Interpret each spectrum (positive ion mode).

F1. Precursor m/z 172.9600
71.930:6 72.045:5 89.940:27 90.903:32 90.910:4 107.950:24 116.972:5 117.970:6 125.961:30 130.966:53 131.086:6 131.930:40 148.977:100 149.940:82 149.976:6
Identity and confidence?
Likely inorganic or metal-containing ion. Retention time: 6.5 min.

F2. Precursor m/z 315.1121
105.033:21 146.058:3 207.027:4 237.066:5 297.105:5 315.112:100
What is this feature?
Likely formula C20H14N2O2 ([M+H]+, ion C20H15N2O2+). Retention time: 6.6 min.
Peak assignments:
  315.112: C20H15N2O2+ precursor
  237.066: C14H9N2O2+ (C6H6 lost)
  105.033: C7H5O+
Chance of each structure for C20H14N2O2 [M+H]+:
  23% 1-amino-4-anilinoanthracene-9,10-dione, Nc1ccc(Nc2ccccc2)c2c1C(=O)c1ccccc1C2=O
  7% N-[3-(4-cyanophenoxy)phenyl]benzamide, N#Cc1ccc(Oc2cccc(NC(=O)c3ccccc3)c2)cc1
  3% N-[4-(4-cyanophenoxy)phenyl]benzamide, N#Cc1ccc(Oc2ccc(NC(=O)c3ccccc3)cc2)cc1
  67% something else

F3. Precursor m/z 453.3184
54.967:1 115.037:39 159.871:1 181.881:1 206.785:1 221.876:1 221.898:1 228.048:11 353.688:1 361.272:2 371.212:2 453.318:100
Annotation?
Ion formula probably C24H46NaO6+. Retention time: 6.6 min.
Peak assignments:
  453.318: C24H46NaO6+ precursor
  115.037: C3H8NaO3+
Chance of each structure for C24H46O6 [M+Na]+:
  48% Sorbitan stearate, CCCCCCCCCCCCCCCCCC(=O)OCC(O)C1OCC(O)C1O
  52% something else

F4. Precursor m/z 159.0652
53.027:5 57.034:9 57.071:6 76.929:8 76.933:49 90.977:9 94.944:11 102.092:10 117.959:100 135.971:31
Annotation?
Likely inorganic or metal-containing ion. Retention time: 6.7 min.

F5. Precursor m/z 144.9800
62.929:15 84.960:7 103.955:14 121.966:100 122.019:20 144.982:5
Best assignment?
Likely inorganic or metal-containing ion. Retention time: 6.7 min.

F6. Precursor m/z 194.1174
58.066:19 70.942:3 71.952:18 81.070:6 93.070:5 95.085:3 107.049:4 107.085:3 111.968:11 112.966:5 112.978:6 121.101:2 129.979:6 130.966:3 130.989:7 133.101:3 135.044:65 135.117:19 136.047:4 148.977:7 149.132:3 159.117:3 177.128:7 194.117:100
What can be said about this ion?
Likely formula C11H16NO2 ([M]+, ion C11H16NO2+). Retention time: 6.7 min.
Peak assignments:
  194.117: C11H16NO2+ precursor
  135.117: C10H15+ (CHNO2 lost)
  135.044: C8H7O2+ (C3H9N lost)
  133.101: C10H13+ (CH3NO2 lost)
  107.085: C8H11+ (C3H5NO2 lost)
  107.049: C7H7O+ (C4H9NO lost)
  93.070: C7H9+
  81.070: C6H9+
  58.066: C3H8N+
Chance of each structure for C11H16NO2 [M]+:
  48% (4-carboxyphenyl)methyl-trimethylazanium, C[N+](C)(C)Cc1ccc(C(=O)O)cc1
  3% (3-carboxyphenyl)methyl-trimethylazanium, C[N+](C)(C)Cc1cccc(C(=O)O)c1
  49% something else

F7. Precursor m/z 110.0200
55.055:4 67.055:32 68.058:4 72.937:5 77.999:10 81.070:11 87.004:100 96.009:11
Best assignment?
Reads as magnesium adduct ion (MgC2H4N3O+). A better scan would help confirm this. Retention time: 6.7 min.

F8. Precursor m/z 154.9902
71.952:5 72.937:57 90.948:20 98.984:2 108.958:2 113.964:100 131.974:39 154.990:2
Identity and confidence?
Likely inorganic or metal-containing ion. Retention time: 6.8 min.

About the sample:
Source: Rattus
MS platform: Q Exactive
Preparation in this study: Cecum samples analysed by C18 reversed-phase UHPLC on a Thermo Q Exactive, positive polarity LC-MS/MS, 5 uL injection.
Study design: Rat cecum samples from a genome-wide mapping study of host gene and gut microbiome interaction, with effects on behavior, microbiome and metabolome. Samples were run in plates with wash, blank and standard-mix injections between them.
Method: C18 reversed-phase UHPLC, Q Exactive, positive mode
Material: cecum
Title: SEED - Rat Cecum
